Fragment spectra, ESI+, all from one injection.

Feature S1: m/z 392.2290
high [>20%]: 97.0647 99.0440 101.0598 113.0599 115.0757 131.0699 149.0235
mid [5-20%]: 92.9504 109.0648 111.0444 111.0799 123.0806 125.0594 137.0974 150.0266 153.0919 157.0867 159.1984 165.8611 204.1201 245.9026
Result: Best ion formula, uncertain: C18H34NO8+. Estimated probability 0.64. Elutes at 3.0 min.
Peak assignments: 157.0867 C8H13O3+; 153.0919 C9H13O2+; 149.0235 C8H5O3+; 131.0699 C6H11O3+; 125.0594 C7H9O2+; 123.0806 C8H11O+; 115.0757 C6H11O2+; 113.0599 C6H9O2+; 111.0799 C7H11O+; 111.0444 C6H7O2+; 109.0648 C7H9O+; 101.0598 C5H9O2+; 99.0440 C5H7O2+; 97.0647 C6H9O+

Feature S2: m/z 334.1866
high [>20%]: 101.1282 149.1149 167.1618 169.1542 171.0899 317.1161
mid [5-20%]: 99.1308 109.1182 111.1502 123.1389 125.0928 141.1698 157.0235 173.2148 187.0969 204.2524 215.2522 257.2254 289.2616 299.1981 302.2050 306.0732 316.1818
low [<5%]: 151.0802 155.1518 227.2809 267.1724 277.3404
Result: Composition C15H28NO7+; not identified further. This scan alone may not settle the call. Some main peaks are unassigned, so the spectrum may be mixed. Elutes at 3.1 min.

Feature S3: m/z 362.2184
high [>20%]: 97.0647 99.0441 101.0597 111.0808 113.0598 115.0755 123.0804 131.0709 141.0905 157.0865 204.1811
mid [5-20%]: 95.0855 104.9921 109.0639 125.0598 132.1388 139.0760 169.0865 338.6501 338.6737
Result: Likely formula C17H28O7 ([M+NH4]+, ion C17H32NO7+). Estimated probability 0.79. Elutes at 3.1 min.
Peak assignments: 169.0865 C9H13O3+; 157.0865 C8H13O3+; 141.0905 C8H13O2+; 139.0760 C8H11O2+; 131.0709 C6H11O3+; 125.0598 C7H9O2+; 123.0804 C8H11O+; 115.0755 C6H11O2+; 113.0598 C6H9O2+; 111.0808 C7H11O+; 101.0597 C5H9O2+; 99.0441 C5H7O2+; 97.0647 C6H9O+; 95.0855 C7H11+

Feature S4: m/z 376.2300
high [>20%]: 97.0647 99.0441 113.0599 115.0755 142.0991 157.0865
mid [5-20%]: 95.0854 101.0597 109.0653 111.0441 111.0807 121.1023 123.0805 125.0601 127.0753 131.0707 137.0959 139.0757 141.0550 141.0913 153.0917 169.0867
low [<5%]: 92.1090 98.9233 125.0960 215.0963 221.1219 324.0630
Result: Ranked ion formulas (unconfirmed): C16H35NNaO7+ (100% of fragment height). The first would be C16H35NO7 as [M+Na]+. Assuming C16H35NNaO7+: fragment formulas: 169.0867 C9H13O3+, 157.0865 C8H13O3+, 153.0917 C9H13O2+, 141.0913 C8H13O2+, 141.0550 C7H9O3+, 139.0757 C8H11O2+, 137.0959 C9H13O+, 131.0707 C6H11O3+, 127.0753 C7H11O2+, 125.0960 C8H13O+, 125.0601 C7H9O2+, 123.0805 C8H11O+, 121.1023 C9H13+, 115.0755 C6H11O2+, 113.0599 C6H9O2+, 111.0807 C7H11O+, 111.0441 C6H7O2+, 109.0653 C7H9O+, 101.0597 C5H9O2+, 99.0441 C5H7O2+, 97.0647 C6H9O+, 95.0854 C7H11+. Elutes at 3.1 min.

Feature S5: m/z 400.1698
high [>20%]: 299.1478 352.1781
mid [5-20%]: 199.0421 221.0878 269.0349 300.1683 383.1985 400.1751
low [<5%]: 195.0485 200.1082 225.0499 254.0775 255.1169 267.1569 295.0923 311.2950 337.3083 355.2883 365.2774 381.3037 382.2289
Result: Best ion formula, uncertain: C21H26N3O3S+. This scan alone may not settle the call. Estimated probability 0.71. Elutes at 3.0 min.
Peak assignments: 352.1781 C21H24N2O3+•; 299.1478 C19H23OS+
Chance of each structure for C21H25N3O3S [M+H]+: Pipazetate, O=C(OCCOCCN1CCCCC1)N1c2ccccc2Sc2cccnc21: 17%; not listed: 83%

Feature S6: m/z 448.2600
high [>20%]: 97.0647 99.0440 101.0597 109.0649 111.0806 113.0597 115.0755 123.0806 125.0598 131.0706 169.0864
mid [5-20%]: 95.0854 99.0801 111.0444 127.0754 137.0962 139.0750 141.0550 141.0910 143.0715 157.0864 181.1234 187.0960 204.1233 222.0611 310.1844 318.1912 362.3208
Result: Ranked ion formulas (unconfirmed): C27H34N3O3+ (94% of fragment height). The first would be C27H33N3O3 as [M+H]+. Assuming C27H34N3O3+: peaks explained: 181.1234 C11H17O2+, 169.0864 C9H13O3+, 157.0864 C8H13O3+, 143.0715 C7H11O3+, 141.0910 C8H13O2+, 141.0550 C7H9O3+, 139.0750 C8H11O2+, 137.0962 C9H13O+, 131.0706 C6H11O3+, 127.0754 C7H11O2+, 125.0598 C7H9O2+, 123.0806 C8H11O+, 115.0755 C6H11O2+, 113.0597 C6H9O2+, 111.0806 C7H11O+, 111.0444 C6H7O2+, 109.0649 C7H9O+, 101.0597 C5H9O2+, 99.0801 C6H11O+, 99.0440 C5H7O2+, 97.0647 C6H9O+, 95.0854 C7H11+. Elutes at 3.2 min.

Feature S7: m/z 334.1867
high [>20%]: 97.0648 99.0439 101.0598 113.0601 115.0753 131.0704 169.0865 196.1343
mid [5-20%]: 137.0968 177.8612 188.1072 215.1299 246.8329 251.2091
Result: Composition C15H28NO7+; not identified further. This scan alone may not settle the call. Estimated probability 0.95. Elutes at 2.9 min.
Peak assignments: 215.1299 C14H17NO+•; 196.1343 C11H18NO2+; 188.1072 C12H14NO+; 169.0865 C9H13O3+; 137.0968 C9H13O+; 131.0704 C6H11O3+; 115.0753 C6H11O2+; 113.0601 C6H9O2+; 101.0598 C5H9O2+; 99.0439 C5H7O2+; 97.0648 C6H9O+

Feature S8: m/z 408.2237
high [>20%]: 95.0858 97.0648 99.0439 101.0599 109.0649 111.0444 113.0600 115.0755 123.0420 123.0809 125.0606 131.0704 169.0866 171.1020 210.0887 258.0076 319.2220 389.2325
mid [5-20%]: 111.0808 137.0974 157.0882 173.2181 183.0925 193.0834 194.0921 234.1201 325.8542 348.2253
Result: By mass alone: 171.1020 C9H15O3+, 125.0606 C7H9O2+, 123.0809 C8H11O+, 113.0600 C6H9O2+, 111.0808 C7H11O+, 111.0444 C6H7O2+, 101.0599 C5H9O2+, 95.0858 C7H11+. Elutes at 3.0 min.

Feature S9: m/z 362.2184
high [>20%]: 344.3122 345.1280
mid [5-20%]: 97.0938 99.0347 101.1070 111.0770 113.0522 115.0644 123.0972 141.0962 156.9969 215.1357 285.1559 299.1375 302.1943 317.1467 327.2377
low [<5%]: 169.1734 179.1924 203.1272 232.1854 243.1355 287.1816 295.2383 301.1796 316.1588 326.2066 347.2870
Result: Composition C17H32NO7+; not identified further. This scan alone may not settle the call. Some main peaks are unassigned, so the spectrum may be mixed. Elutes at 3.2 min.

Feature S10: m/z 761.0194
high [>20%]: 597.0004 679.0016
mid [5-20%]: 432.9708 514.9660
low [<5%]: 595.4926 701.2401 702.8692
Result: Reads as salt cluster ion (C18H27O18Na10+). This scan alone may not settle the call. Estimated probability 0.84. Elutes at 2.8 min.

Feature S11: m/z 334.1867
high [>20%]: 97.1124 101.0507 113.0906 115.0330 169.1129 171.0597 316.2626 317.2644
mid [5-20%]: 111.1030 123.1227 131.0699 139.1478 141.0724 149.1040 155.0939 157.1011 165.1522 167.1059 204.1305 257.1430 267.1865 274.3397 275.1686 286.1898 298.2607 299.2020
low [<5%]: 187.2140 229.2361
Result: Composition C15H28NO7+; not identified further. This scan alone may not settle the call. Some main peaks are unassigned, so the spectrum may be mixed. Elutes at 2.9 min.

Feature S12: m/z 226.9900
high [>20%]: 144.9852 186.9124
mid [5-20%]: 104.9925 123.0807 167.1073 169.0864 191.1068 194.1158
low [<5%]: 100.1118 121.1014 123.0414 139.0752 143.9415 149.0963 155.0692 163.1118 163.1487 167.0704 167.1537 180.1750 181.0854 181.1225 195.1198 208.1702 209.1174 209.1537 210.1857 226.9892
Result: Reads as inorganic or metal-containing ion. This scan alone may not settle the call. Estimated probability 0.77. Elutes at 2.8 min.

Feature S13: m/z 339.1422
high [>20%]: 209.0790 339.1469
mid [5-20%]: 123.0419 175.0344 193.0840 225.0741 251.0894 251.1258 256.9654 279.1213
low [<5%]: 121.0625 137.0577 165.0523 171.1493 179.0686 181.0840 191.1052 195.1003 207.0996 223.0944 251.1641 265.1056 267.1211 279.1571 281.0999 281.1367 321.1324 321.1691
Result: Mass differences fit C2H4O2 to 279.1213, C5H8O4 to 207.0996, C6H10O4 to 193.0840. Ranked ion formulas (unconfirmed): C15H24NaO7+ (85% of fragment height). Elutes at 2.9 min.

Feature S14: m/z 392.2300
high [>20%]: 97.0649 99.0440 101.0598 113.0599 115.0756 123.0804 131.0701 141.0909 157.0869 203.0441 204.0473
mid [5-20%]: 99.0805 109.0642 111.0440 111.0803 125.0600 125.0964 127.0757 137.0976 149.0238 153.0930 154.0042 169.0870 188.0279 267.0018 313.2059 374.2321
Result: By mass alone: 169.0870 C9H13O3+, 157.0869 C8H13O3+, 127.0757 C7H11O2+, 125.0964 C8H13O+, 125.0600 C7H9O2+, 115.0756 C6H11O2+. Elutes at 3.2 min.

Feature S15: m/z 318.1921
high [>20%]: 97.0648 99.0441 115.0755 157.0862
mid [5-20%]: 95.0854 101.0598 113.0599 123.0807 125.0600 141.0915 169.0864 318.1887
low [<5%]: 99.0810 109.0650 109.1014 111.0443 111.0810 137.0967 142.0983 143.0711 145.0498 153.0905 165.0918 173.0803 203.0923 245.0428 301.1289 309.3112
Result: Likely formula C15H24O6 ([M+NH4]+, ion C15H28NO6+). Estimated probability 0.88. Elutes at 2.9 min.
Peak assignments: 318.1887 precursor; 169.0864 C9H13O3+; 157.0862 C8H13O3+; 145.0498 C6H9O4+; 141.0915 C8H13O2+; 125.0600 C7H9O2+; 123.0807 C8H11O+; 115.0755 C6H11O2+; 113.0599 C6H9O2+; 111.0443 C6H7O2+; 109.0650 C7H9O+; 101.0598 C5H9O2+; 99.0441 C5H7O2+; 97.0648 C6H9O+; 95.0854 C7H11+
Chance of each structure for C15H24O6 [M+NH4]+: CC=COC1C(C2COC(C)(C)O2)OC2OC(C)(C)OC21: 11%; not listed: 89%

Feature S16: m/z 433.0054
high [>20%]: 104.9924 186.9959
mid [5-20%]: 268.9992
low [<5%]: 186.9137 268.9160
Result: Reads as salt cluster ion (C10H15O10Na6+). Estimated probability 0.87. Elutes at 2.8 min.

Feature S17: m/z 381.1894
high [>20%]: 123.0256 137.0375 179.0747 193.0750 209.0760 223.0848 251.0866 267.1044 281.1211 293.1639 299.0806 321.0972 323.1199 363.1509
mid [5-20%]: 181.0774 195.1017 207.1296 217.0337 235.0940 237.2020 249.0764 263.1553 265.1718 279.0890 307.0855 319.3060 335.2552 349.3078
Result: Best ion formula, uncertain: C18H30NaO7+. This scan alone may not settle the call. Some main peaks are unassigned, so the spectrum may be mixed. Elutes at 2.8 min.

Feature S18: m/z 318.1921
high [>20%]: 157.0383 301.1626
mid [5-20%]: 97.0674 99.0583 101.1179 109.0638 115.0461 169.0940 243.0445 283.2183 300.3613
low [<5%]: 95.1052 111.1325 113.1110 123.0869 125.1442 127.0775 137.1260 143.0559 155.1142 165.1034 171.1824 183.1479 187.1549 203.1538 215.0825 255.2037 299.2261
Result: Composition C15H28NO6+; not identified further. This scan alone may not settle the call. Elutes at 2.9 min.

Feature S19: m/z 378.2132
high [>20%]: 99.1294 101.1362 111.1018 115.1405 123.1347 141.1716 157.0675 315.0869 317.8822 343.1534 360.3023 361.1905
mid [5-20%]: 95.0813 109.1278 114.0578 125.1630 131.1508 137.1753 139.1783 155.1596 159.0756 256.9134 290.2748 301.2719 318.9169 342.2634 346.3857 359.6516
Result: Best ion formula, uncertain: C17H32NO8+. This scan alone may not settle the call. Some main peaks are unassigned, so the spectrum may be mixed. Elutes at 3.1 min.

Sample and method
MS platform: LTQ Velos ETD
Method: LC-MS/MS lipidomics positive mode
Run type: pooled QC
Data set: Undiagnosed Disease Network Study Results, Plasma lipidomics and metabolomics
